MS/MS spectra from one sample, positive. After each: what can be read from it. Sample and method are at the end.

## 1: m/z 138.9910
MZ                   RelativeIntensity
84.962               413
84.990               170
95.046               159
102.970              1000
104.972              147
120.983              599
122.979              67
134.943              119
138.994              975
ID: Reads as calcium adduct ion (CaCH7O5+). Confidence 0.79. RT = 4.4 min

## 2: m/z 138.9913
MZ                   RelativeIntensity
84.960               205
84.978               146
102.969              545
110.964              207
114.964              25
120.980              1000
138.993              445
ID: Reads as calcium adduct ion (CaCH7O5+). Confidence 0.79. RT = 4.2 min

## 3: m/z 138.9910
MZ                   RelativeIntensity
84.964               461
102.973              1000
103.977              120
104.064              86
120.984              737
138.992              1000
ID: Reads as calcium adduct ion (CaCH7O5+). Confidence 0.79. RT = 3.5 min

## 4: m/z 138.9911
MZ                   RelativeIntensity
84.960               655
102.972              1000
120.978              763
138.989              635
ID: Reads as calcium adduct ion (CaCH7O5+). Confidence 0.79. RT = 3.4 min

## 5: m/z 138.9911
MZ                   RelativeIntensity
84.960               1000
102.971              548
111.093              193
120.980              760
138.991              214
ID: Reads as calcium adduct ion (CaCH7O5+). Confidence 0.79. RT = 3.5 min

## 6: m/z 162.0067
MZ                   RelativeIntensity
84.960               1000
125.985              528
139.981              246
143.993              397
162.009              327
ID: Likely inorganic or metal-containing ion. A better scan would help confirm this. Confidence 0.78. RT = 2.2 min

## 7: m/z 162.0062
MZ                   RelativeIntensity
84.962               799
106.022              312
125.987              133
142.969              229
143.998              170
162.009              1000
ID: Likely inorganic or metal-containing ion. A better scan would help confirm this. Confidence 0.73. RT = 2.0 min

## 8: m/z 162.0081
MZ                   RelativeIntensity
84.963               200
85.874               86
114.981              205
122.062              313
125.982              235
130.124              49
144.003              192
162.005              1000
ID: Likely inorganic or metal-containing ion. A better scan would help confirm this. Confidence 0.68. RT = 1.9 min

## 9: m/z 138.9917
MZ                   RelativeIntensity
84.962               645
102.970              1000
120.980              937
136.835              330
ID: Reads as calcium adduct ion (CaCH7O5+). Confidence 0.79. RT = 2.8 min

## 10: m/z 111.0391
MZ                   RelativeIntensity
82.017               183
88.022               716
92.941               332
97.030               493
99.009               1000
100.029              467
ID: No confident match or formula. RT = 3.7 min

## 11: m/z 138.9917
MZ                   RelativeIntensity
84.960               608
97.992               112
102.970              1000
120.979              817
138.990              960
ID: Reads as calcium adduct ion (CaCH7O5+). Confidence 0.79. RT = 3.4 min

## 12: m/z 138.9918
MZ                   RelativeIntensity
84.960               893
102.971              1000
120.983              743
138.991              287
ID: Reads as calcium adduct ion (CaCH7O5+). Confidence 0.79. RT = 2.8 min

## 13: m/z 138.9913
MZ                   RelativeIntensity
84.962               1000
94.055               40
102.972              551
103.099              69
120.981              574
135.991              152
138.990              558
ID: Reads as calcium adduct ion (CaCH7O5+). Confidence 0.79. RT = 2.1 min

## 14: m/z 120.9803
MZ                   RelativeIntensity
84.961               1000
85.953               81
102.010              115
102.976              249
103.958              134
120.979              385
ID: Likely inorganic or metal-containing ion. A better scan would help confirm this. Confidence 0.74. RT = 3.6 min

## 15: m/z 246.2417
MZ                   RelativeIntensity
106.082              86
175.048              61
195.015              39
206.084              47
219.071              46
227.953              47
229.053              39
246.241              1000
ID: Best ion formula, uncertain: C14H32NO2+. A better scan would help confirm this. RT = 4.0 min

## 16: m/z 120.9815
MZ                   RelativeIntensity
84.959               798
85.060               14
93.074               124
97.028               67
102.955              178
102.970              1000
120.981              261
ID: Likely inorganic or metal-containing ion. A better scan would help confirm this. Confidence 0.73. RT = 3.5 min

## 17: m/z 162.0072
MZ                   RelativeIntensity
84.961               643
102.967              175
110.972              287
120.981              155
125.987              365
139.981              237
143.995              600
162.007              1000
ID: Likely inorganic or metal-containing ion. Confidence 0.80. RT = 2.2 min

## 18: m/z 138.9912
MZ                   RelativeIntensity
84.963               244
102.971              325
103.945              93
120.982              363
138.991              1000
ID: Reads as calcium adduct ion (CaCH7O5+). Confidence 0.79. RT = 4.2 min

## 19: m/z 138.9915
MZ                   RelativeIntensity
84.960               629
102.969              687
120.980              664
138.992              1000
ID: Reads as calcium adduct ion (CaCH7O5+). Confidence 0.79. RT = 4.3 min

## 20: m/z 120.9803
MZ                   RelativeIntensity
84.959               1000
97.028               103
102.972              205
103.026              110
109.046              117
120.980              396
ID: Likely inorganic or metal-containing ion. A better scan would help confirm this. Confidence 0.71. RT = 3.5 min

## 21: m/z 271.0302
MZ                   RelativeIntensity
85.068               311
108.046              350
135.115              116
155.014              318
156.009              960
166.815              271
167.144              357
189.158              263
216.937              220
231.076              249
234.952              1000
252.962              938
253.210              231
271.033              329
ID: Composition C9H11N4O2S2+; not identified further. A better scan would help confirm this. Some main peaks are unassigned, so the spectrum may be mixed. RT = 2.6 min

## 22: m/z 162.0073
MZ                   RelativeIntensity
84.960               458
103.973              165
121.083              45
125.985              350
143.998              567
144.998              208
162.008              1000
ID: Likely inorganic or metal-containing ion. Confidence 0.80. RT = 1.8 min

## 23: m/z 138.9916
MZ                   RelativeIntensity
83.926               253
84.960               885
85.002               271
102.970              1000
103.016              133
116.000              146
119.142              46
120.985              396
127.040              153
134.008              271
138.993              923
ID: Reads as calcium adduct ion (CaCH7O5+). Confidence 0.79. RT = 3.4 min

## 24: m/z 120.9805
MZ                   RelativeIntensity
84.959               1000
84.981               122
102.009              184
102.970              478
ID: Reads as calcium adduct ion (CaCH5O4+). A better scan would help confirm this. Confidence 0.79. RT = 4.2 min

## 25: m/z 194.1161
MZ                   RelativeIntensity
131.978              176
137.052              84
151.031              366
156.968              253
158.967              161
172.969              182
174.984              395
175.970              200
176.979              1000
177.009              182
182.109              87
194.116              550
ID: Best ion formula, uncertain: C11H16NO2+. A better scan would help confirm this. Some main peaks are unassigned, so the spectrum may be mixed. RT = 4.2 min

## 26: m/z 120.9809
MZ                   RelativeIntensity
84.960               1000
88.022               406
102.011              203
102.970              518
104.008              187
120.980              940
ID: Likely inorganic or metal-containing ion. A better scan would help confirm this. Confidence 0.75. RT = 1.9 min

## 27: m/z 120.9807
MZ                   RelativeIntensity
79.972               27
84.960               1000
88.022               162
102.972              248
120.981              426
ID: Likely inorganic or metal-containing ion. A better scan would help confirm this. Confidence 0.72. RT = 2.2 min

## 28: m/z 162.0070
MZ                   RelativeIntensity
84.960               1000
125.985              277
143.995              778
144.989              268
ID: Likely metal adduct ion. Confidence 0.53. RT = 3.1 min

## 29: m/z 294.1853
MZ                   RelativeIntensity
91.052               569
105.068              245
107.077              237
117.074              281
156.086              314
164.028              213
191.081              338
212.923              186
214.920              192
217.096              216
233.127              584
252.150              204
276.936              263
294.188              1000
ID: Best ion formula, uncertain: C20H24NO+. Some main peaks are unassigned, so the spectrum may be mixed. RT = 4.2 min

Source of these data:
Acquired on: maXis
Preparation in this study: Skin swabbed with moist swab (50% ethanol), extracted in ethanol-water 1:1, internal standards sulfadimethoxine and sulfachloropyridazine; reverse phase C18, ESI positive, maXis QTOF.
Method: C18 reverse phase, ESI positive, maXis
Run type: pooled QC
Data set: Shiseido skin samples
Tags: skin, beauty products
Accession: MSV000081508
